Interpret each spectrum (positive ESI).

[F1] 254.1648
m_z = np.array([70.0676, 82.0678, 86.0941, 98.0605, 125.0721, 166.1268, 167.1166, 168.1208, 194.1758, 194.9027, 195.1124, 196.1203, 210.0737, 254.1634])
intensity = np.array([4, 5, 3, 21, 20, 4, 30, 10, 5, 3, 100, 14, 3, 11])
assignment = ["", "", "", "C5H8NO+", "C6H9N2O+", "", "", "", "", "", "C10H15N2O2+ loss of CH5N3", "C8H14N5O+ loss of C3H6O", "", "precursor"]
Result: [M+H]+ of C11H19N5O2; a weak lead is Verpacamide A, NC(N)=NCCCC1NC(=O)C2CCCN2C1=O or something close to it. Likely class: Carboxylic acids and derivatives. Estimated probability 0.66. tR 0.9 min.
Ranked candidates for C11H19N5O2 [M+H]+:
- Verpacamide A, NC(N)=NCCCC1NC(=O)C2CCCN2C1=O 0.66
- none of these 0.34

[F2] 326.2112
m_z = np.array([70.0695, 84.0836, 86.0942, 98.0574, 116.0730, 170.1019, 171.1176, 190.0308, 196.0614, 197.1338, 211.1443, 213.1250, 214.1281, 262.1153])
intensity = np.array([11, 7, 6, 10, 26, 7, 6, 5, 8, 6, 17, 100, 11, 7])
assignment = ["", "", "", "", "", "", "C13H15+", "", "C9H10NO4+", "C15H17+", "C11H19N2O2+", "", "", ""]
Result: C16H28N3O4+; most likely C16H27N3O4 as [M+H]+. No structure assigned. A better scan would help confirm this. Estimated probability 0.81. tR 1.7 min.
Ranked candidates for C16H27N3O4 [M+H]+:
- Ile-Pro-Pro, CCC(C)C(N)C(=O)N1CCCC1C(=O)N1CCCC1C(=O)O 0.28
- Leu-Pro-Pro, CC(C)CC(N)C(=O)N1CCCC1C(=O)N1CCCC1C(=O)O 0.24
- none of these 0.48

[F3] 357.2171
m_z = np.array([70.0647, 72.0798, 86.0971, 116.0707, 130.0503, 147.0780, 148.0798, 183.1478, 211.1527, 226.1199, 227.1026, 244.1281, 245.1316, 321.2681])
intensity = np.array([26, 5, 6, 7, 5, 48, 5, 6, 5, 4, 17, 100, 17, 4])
assignment = ["C4H8N+", "C4H10N+", "C5H12N+", "C5H10NO2+", "C5H8NO3+", "C5H11N2O3+", "", "C10H19N2O+", "", "", "C10H15N2O4+", "C10H18N3O4+", "", ""]
Result: [M+H]+ of C16H28N4O5; a weak lead is Ile-Pro-Gln, CCC(C)C(N)C(=O)N1CCCC1C(=O)NC(CCC(N)=O)C(=O)O or something close to it. Estimated probability 0.52. tR 1.7 min.
Ranked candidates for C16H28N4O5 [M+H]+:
- Ile-Pro-Gln, CCC(C)C(N)C(=O)N1CCCC1C(=O)NC(CCC(N)=O)C(=O)O 0.38
- Leu-Pro-Gln, CC(C)CC(N)C(=O)N1CCCC1C(=O)NC(CCC(N)=O)C(=O)O 0.20
- none of these 0.42

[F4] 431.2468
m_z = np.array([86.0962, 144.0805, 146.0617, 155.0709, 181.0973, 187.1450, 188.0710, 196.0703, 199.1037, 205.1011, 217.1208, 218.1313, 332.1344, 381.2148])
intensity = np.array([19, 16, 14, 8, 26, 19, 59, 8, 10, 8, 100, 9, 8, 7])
assignment = ["C5H12N+", "C10H10N+", "C9H8NO+", "C8H11O3+", "C9H13N2O2+", "C9H19N2O2+", "C11H10NO2+", "C8H10N3O3+", "C4H15N4O5+", "C16H13+", "", "", "", "C18H29N4O5+ loss of CH6O2"]
Result: C19H35N4O7+; most likely C19H34N4O7 as [M+H]+. No structure assigned. A better scan would help confirm this. Estimated probability 0.74. tR 1.7 min.

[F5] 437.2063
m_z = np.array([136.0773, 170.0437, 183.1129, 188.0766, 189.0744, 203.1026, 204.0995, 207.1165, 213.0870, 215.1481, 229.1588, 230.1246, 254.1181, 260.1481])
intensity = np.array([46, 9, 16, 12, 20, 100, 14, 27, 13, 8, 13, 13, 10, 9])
assignment = ["C8H10NO+", "C7H8NO4+", "C9H15N2O2+", "", "", "C8H15N2O4+", "", "C16H15+", "C9H13N2O4+", "C9H19N4O2+", "C16H21O+", "", "C16H16NO2+", "C12H22NO5+"]
Result: C20H29N4O7+; most likely C20H28N4O7 as [M+H]+. No structure assigned. A better scan would help confirm this. Estimated probability 0.84. tR 1.8 min.
Ranked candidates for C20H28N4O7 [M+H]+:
- CC(N)C(=O)NC(Cc1ccc(O)cc1)C(=O)N1CCCC1C(=O)NC(CO)C(=O)O (in silico) 0.17
- none of these 0.83

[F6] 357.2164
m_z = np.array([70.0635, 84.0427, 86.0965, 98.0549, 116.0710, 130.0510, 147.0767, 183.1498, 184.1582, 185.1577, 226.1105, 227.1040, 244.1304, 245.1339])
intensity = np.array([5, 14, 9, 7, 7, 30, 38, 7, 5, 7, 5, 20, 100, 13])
assignment = ["C4H8N+", "", "C5H12N+", "", "C5H10NO2+", "C5H8NO3+", "C5H11N2O3+", "C10H19N2O+", "", "", "", "", "", ""]
Result: [M+H]+ of C16H28N4O5; a weak lead is Ile-Pro-Gln, CCC(C)C(N)C(=O)N1CCCC1C(=O)NC(CCC(N)=O)C(=O)O or something close to it. Estimated probability 0.52. tR 1.8 min.
Ranked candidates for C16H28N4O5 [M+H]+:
- Ile-Pro-Gln, CCC(C)C(N)C(=O)N1CCCC1C(=O)NC(CCC(N)=O)C(=O)O 0.38
- Leu-Pro-Gln, CC(C)CC(N)C(=O)N1CCCC1C(=O)NC(CCC(N)=O)C(=O)O 0.20
- none of these 0.42

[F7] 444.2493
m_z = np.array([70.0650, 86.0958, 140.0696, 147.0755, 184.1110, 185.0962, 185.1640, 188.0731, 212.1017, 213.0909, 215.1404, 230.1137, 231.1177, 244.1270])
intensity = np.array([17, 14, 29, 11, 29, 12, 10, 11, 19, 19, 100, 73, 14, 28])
assignment = ["C4H8N+", "C5H12N+", "C7H10NO2+", "C5H11N2O3+", "C13H14N+", "C13H13O+", "C10H21N2O+", "", "C9H14N3O3+", "C14H13O2+", "C10H19N2O3+", "C9H16N3O4+", "", ""]
Result: C19H34N5O7+; most likely C19H33N5O7 as [M+H]+. No structure assigned. Estimated probability 0.88. tR 1.8 min.
Ranked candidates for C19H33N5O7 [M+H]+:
- CC(C)C(NC(=O)C1CCCN1C(=O)C(NC(=O)C(N)CCC(N)=O)C(C)O)C(=O)O (in silico) 0.14
- CC(C)C(NC(=O)C1CCCN1C(=O)C(CCC(N)=O)NC(=O)C(N)C(C)O)C(=O)O (in silico) 0.03
- none of these 0.83

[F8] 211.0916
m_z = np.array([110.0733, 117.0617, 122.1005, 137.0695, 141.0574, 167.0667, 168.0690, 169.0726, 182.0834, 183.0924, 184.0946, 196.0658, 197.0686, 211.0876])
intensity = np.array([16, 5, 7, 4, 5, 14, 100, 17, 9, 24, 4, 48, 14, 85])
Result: Best ion formula, uncertain: C10H15N2OS+. Another ion of the same compound would help confirm this. Much of the strong signal is not assigned to this ion. tR 1.8 min.

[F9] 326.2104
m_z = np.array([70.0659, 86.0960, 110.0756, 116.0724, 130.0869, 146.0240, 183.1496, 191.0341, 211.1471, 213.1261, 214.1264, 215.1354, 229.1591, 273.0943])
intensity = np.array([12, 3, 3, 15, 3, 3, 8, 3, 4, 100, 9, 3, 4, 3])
assignment = ["C4H8N+", "", "", "C5H10NO2+", "", "", "C10H19N2O+", "", "", "C15H17O+", "", "", "", ""]
Result: C16H28N3O4+; most likely C16H27N3O4 as [M+H]+. No structure assigned. A better scan would help confirm this. Estimated probability 0.70. tR 1.8 min.
Ranked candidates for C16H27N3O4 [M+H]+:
- Ile-Pro-Pro, CCC(C)C(N)C(=O)N1CCCC1C(=O)N1CCCC1C(=O)O 0.25
- Leu-Pro-Pro, CC(C)CC(N)C(=O)N1CCCC1C(=O)N1CCCC1C(=O)O 0.25
- none of these 0.50

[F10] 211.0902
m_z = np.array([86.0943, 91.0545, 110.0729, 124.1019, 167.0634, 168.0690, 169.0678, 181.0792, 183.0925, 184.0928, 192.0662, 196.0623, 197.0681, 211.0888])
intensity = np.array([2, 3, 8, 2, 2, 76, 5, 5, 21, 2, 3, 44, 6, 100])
assignment = ["", "", "", "", "", "", "", "", "C12H11N2+ loss of CO", "", "", "", "", "precursor"]
Result: [M+H]+ of C13H10N2O, probably Pyocyanin, C[n+]1c2ccccc2nc2c([O-])cccc21. Likely class: Diazanaphthalenes. Estimated probability 0.88. tR 1.8 min.
Ranked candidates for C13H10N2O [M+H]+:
- Pyocyanin, C[n+]1c2ccccc2nc2c([O-])cccc21 0.88
- none of these 0.12

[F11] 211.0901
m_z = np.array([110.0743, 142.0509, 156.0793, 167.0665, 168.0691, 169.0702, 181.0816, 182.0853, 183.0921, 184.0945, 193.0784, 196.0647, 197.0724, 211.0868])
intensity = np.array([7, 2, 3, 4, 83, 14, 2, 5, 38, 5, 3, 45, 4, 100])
assignment = ["", "", "", "", "", "", "", "", "C12H11N2+ loss of CO", "", "", "", "C12H9N2O+ loss of CH2", "precursor"]
Result: [M+H]+ of C13H10N2O, probably Pyocyanin, C[n+]1c2ccccc2nc2c([O-])cccc21. Likely class: Diazanaphthalenes. Estimated probability 0.89. tR 1.9 min.
Ranked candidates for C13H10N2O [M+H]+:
- Pyocyanin, C[n+]1c2ccccc2nc2c([O-])cccc21 0.89
- none of these 0.11

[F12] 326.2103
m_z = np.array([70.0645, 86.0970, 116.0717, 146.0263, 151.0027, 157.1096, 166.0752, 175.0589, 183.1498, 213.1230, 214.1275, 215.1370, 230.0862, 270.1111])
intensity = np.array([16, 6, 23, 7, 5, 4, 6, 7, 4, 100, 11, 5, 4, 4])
assignment = ["C4H8N+", "C5H12N+", "C5H10NO2+", "", "", "", "", "", "C10H19N2O+", "C10H17N2O3+", "", "C10H19N2O3+", "", ""]
Result: [M+H]+ of C16H27N3O4; a weak lead is Ile-Pro-Pro, CCC(C)C(N)C(=O)N1CCCC1C(=O)N1CCCC1C(=O)O or something close to it. Likely class: Polypeptides. Estimated probability 0.51. tR 1.9 min.
Ranked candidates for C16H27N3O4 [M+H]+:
- Ile-Pro-Pro, CCC(C)C(N)C(=O)N1CCCC1C(=O)N1CCCC1C(=O)O 0.32
- Leu-Pro-Pro, CC(C)CC(N)C(=O)N1CCCC1C(=O)N1CCCC1C(=O)O 0.26
- none of these 0.42

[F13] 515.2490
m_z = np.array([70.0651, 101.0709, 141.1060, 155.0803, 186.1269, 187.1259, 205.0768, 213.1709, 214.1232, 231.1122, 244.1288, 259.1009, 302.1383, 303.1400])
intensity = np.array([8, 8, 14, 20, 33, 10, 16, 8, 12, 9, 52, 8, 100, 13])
assignment = ["C4H8N+", "C4H9N2O+", "C9H14F+", "C7H11N2O2+", "", "", "", "C10H21N4O+", "", "", "C11H19FN3S+", "", "C18H21FNS+", ""]
Result: Best ion formula, uncertain: C27H36FN4O3S+. Estimated probability 0.58. tR 1.9 min.
Ranked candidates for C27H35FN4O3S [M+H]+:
- Cc1ncsc1-c1ccc(CNC(=O)C2CCCN2C(=O)C(NCC(=O)C2(F)CC2)C(C)(C)C)cc1 0.21
- none of these 0.79

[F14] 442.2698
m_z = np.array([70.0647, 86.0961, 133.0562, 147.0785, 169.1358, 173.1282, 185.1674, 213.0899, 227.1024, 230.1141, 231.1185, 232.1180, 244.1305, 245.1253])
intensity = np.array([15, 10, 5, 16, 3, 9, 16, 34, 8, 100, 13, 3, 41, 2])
assignment = ["C4H8N+", "C5H12N+", "", "", "", "C8H17N2O2+", "", "C14H13O2+", "C10H15N2O4+", "C9H16N3O4+", "", "", "C10H18N3O4+", ""]
Result: C20H36N5O6+; most likely C20H35N5O6 as [M+H]+. No structure assigned. Estimated probability 0.85. tR 1.9 min.
Ranked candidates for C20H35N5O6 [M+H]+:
- CCC(C)C(N)C(=O)NC(C(=O)N1CCCC1C(=O)NC(CC(N)=O)C(=O)O)C(C)C (in silico) 0.06
- CC(C)CC(N)C(=O)NC(C(=O)N1CCCC1C(=O)NC(CC(N)=O)C(=O)O)C(C)C (in silico) 0.04
- none of these 0.90

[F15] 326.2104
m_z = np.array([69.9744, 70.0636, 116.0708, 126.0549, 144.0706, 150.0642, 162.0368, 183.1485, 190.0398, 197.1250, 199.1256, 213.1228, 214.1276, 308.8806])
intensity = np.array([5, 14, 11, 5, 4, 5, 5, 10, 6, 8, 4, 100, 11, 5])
assignment = ["", "C4H8N+", "C5H10NO2+", "C6H8NO2+", "", "", "", "C10H19N2O+", "", "", "", "C10H17N2O3+", "", ""]
Result: [M+H]+ of C16H27N3O4; a weak lead is Ile-Pro-Pro, CCC(C)C(N)C(=O)N1CCCC1C(=O)N1CCCC1C(=O)O or something close to it. Likely class: Polypeptides. Estimated probability 0.51. tR 1.9 min.
Ranked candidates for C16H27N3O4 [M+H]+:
- Ile-Pro-Pro, CCC(C)C(N)C(=O)N1CCCC1C(=O)N1CCCC1C(=O)O 0.34
- Leu-Pro-Pro, CC(C)CC(N)C(=O)N1CCCC1C(=O)N1CCCC1C(=O)O 0.30
- none of these 0.36

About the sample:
Organism: Pseudomonas aeruginosa
Instrument: microTOF LC
Extract: ethyl acetate/methanol
Strain: PA14
Genotype: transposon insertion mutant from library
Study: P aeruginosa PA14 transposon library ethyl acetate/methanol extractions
Tags: proteomics
MassIVE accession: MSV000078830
